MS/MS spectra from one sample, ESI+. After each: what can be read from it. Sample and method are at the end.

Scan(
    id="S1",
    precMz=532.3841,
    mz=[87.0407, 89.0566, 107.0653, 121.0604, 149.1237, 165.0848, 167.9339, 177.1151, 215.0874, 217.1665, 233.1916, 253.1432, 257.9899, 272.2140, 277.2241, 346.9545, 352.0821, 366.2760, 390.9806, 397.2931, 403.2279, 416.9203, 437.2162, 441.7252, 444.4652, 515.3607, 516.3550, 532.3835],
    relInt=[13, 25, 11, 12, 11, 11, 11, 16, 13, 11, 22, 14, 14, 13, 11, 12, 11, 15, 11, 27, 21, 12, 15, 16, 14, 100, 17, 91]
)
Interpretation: Composition C28H54NO8+; not identified further. A better scan would help confirm this. Retention time: 444 s.

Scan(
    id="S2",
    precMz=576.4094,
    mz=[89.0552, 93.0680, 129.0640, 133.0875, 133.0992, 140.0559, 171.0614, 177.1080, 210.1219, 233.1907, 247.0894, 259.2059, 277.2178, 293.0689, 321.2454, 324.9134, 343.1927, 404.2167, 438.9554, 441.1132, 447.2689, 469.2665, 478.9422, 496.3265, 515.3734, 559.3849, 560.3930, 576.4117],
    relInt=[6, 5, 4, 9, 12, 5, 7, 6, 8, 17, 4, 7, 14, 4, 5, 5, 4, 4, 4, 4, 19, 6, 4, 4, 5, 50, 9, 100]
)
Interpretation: Tentative composition C30H58NO9+. Retention time: 444 s.
Peak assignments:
576.4117 precursor
559.3849 C30H55O9+
496.3265 C27H46NO7+
343.1927 C14H31O9+
277.2178 C18H29O2+
259.2059 C18H27O+
233.1907 C16H25O+
133.0992 C10H13+
93.0680 C7H9+
Possible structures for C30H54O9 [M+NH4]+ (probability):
CCCCCCCCc1ccc(OCCOCCOCCOCCOCCOCCOCCOCCO)cc1 (0.21)
something else (0.79)

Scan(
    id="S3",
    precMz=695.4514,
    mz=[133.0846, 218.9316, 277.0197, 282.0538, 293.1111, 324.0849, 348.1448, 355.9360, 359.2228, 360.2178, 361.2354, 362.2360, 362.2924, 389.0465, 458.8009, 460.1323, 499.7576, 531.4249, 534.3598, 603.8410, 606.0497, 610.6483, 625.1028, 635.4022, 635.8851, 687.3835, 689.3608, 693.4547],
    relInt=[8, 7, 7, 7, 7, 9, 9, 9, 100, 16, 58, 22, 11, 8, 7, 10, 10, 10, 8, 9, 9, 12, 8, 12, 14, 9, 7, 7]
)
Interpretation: Tentative composition C40H64NaO8+. A better scan would help confirm this. Retention time: 433 s.
Peak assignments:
531.4249 C30H59O7+
359.2228 C22H31O4+
293.1111 C17H18NaO3+

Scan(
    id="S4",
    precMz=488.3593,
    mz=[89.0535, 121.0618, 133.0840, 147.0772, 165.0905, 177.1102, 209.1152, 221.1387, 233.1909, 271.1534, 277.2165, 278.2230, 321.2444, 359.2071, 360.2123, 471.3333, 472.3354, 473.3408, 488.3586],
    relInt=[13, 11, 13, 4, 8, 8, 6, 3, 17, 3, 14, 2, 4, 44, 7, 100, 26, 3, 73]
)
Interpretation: Likely CC(C)(C)CC(C)(C)c1ccc(OCCOCCOCCOCCOCCOCCO)cc1 (C26H46O7, [M+NH4]+). Class: Benzene and substituted derivatives. Retention time: 455 s.
Peak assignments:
488.3586 precursor
471.3333 C26H47O7+
359.2071 C18H31O7+
233.1909 C16H25O+
209.1152 C12H17O3+
165.0905 C10H13O2+
Possible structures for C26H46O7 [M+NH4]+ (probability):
CC(C)(C)CC(C)(C)c1ccc(OCCOCCOCCOCCOCCOCCO)cc1 (0.76)
something else (0.24)

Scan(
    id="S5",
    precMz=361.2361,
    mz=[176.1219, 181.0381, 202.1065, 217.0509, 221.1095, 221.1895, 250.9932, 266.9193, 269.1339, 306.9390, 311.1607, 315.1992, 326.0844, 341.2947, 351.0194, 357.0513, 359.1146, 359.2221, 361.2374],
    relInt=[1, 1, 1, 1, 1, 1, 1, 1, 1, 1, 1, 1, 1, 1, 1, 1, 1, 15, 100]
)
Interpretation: Tentative composition C20H34NaO4+. A better scan would help confirm this. Retention time: 434 s.

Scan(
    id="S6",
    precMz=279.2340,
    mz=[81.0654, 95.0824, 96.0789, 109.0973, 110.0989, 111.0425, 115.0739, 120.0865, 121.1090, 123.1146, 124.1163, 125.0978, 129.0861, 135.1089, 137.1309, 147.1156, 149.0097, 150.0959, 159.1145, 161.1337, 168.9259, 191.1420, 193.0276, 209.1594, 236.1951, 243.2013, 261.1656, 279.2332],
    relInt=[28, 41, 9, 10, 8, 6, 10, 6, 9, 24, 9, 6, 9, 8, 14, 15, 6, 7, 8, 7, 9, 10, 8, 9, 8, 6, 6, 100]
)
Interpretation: Tentative composition C18H31O2+. Retention time: 437 s.

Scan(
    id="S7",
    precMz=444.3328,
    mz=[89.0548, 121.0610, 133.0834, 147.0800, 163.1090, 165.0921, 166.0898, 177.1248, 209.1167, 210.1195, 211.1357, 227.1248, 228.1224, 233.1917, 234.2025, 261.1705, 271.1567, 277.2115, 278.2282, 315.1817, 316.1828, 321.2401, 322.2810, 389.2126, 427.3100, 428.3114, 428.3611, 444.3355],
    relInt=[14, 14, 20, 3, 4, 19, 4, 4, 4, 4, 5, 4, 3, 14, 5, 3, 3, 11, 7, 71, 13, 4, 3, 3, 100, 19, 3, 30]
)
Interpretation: Composition C24H46NO6+; not identified further. A better scan would help confirm this. Retention time: 459 s.

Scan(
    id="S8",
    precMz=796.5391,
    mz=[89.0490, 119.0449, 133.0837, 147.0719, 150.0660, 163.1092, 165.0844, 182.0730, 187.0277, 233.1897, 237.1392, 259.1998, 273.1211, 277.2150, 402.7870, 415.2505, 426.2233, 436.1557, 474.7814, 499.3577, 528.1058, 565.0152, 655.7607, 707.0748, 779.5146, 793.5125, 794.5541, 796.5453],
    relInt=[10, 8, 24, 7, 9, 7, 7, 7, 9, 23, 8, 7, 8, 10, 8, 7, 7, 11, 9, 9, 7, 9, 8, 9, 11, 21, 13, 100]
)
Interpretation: Composition C40H78NO14+; not identified further. A better scan would help confirm this. Retention time: 447 s.

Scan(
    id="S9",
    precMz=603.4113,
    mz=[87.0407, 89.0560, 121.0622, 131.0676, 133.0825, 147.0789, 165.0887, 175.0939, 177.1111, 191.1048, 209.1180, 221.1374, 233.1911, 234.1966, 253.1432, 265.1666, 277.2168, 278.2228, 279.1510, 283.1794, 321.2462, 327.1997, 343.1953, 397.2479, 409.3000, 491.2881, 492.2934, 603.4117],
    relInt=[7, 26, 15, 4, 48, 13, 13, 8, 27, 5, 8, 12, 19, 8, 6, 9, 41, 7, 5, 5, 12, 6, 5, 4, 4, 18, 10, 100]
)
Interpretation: Ion C32H59O10+, likely [M+H]+ of C32H58O10; structure open. A better scan would help confirm this. Retention time: 455 s.
Peak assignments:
603.4117 precursor
491.2881 C24H43O10+
343.1953 C14H31O9+
327.1997 C14H31O8+
277.2168 C18H29O2+
253.1432 C14H21O4+
233.1911 C16H25O+
221.1374 C10H21O5+
209.1180 C12H17O3+
191.1048 C12H15O2+
177.1111 C8H17O4+
147.0789 C10H11O+
Possible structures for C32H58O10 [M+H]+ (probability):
Igepal CA, CC(C)(C)CC(C)(C)c1ccc(OCCOCCOCCOCCOCCOCCOCCOCCOCCO)cc1 (0.21)
something else (0.79)

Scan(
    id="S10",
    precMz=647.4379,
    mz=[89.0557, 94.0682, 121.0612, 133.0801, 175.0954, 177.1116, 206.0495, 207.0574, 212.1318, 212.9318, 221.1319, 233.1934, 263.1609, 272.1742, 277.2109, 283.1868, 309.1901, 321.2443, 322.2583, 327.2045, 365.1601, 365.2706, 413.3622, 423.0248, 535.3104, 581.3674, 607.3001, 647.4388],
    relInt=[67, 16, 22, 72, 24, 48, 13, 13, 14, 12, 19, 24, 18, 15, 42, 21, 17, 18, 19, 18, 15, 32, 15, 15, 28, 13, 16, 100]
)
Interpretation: Tentative composition C34H63O11+. A better scan would help confirm this. Much of the strong signal is not assigned to this ion. Retention time: 462 s.

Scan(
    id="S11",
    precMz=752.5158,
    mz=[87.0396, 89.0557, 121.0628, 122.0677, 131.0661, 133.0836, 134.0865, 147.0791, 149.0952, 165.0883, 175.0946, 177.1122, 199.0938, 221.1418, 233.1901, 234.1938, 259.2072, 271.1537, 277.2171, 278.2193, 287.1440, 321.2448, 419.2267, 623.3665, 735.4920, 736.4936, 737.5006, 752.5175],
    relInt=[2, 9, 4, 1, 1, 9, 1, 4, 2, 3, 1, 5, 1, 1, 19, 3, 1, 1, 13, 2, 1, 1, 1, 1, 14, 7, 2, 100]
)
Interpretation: Tentatively CC(C)(C)CC(C)(C)c1ccc(OCCOCCOCCOCCOCCOCCOCCOCCOCCOCCOCCOCCO)cc1 or a related isomer (C38H70O13, [M+NH4]+). Retention time: 453 s.
Peak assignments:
752.5175 precursor
735.4920 C38H71O13+
623.3665 C30H55O13+
419.2267 C20H35O9+
287.1440 C21H19O+
277.2171 C18H29O2+
271.1537 C14H23O5+
259.2072 C18H27O+
233.1901 C16H25O+
199.0938 C10H15O4+
177.1122 C8H17O4+
175.0946 C8H15O4+
149.0952 C10H13O+
147.0791 C10H11O+
121.0628 C8H9O+
Possible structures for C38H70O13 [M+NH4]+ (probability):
CC(C)(C)CC(C)(C)c1ccc(OCCOCCOCCOCCOCCOCCOCCOCCOCCOCCOCCOCCO)cc1 (0.29)
CCCCCCCCc1ccc(OCCOCCOCCOCCOCCOCCOCCOCCOCCOCCOCCOCCO)cc1 (0.12)
something else (0.59)

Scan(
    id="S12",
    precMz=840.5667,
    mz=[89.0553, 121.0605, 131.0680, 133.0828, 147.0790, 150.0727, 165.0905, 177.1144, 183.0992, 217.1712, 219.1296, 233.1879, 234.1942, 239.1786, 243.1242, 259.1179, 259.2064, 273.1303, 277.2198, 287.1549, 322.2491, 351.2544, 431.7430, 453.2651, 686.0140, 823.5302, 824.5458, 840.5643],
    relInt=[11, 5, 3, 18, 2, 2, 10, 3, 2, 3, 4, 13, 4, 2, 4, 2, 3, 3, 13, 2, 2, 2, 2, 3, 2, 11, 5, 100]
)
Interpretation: Composition C42H82NO15+; not identified further. A better scan would help confirm this. Retention time: 459 s.

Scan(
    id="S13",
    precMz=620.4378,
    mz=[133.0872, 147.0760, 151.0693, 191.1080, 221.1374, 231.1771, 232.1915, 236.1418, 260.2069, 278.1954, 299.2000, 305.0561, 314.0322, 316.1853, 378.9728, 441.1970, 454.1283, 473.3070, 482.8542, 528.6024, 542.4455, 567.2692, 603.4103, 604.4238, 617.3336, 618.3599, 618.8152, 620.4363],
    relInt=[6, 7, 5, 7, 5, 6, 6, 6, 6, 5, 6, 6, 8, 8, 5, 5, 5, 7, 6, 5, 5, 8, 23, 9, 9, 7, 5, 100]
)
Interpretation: Tentative composition C32H62NO10+. A better scan would help confirm this. Retention time: 436 s.

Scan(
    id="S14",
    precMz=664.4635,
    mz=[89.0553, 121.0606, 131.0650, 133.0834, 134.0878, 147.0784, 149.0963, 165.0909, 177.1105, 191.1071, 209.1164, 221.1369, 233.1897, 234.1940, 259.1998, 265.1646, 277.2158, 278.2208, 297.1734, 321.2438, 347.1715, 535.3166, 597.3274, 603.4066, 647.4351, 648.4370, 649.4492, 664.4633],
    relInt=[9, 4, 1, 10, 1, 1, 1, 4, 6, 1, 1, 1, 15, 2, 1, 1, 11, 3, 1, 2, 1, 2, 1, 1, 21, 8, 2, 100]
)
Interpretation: [M+NH4]+ of C34H62O11; best candidate, uncertain: Oxtoxynol-10, CC(C)(C)CC(C)(C)c1ccc(OCCOCCOCCOCCOCCOCCOCCOCCOCCOCCO)cc1. Retention time: 452 s.
Peak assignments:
664.4633 precursor
647.4351 C34H63O11+
603.4066 C32H59O10+
277.2158 C18H29O2+
265.1646 C12H25O6+
233.1897 C16H25O+
221.1369 C10H21O5+
209.1164 C12H17O3+
191.1071 C12H15O2+
177.1105 C8H17O4+
165.0909 C10H13O2+
149.0963 C10H13O+
147.0784 C10H11O+
Possible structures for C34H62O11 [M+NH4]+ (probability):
Oxtoxynol-10, CC(C)(C)CC(C)(C)c1ccc(OCCOCCOCCOCCOCCOCCOCCOCCOCCOCCO)cc1 (0.60)
CCCCCCCCc1ccc(OCCOCCOCCOCCOCCOCCOCCOCCOCCOCCO)cc1 (0.10)
CCCCCC(C)(C)c1ccc(OCCOCCOCCOCCOCCOCCOCCOCCOCCOCCO)cc1 (0.04)
something else (0.26)

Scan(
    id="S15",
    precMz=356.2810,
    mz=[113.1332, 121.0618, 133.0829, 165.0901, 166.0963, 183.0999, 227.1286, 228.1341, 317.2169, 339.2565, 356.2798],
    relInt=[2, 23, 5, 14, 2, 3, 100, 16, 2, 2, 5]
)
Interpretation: [M+NH4]+ of C20H34O4; best candidate, uncertain: CC(C)(C)CC(C)(C)c1ccc(OCCOCCOCCO)cc1. Retention time: 450 s.
Peak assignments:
356.2798 precursor
227.1286 C12H19O4+
165.0901 C10H13O2+
Possible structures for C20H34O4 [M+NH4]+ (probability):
CC(C)(C)CC(C)(C)c1ccc(OCCOCCOCCO)cc1 (0.53)
CCCCCC(C)(C)c1ccc(OCCOCCOCCO)cc1 (0.06)
something else (0.41)

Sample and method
Sample origin: Citrus sinensis
Instrument: maXis 4G
Run details: extract: ethanol (100%); material: leaf
Dataset: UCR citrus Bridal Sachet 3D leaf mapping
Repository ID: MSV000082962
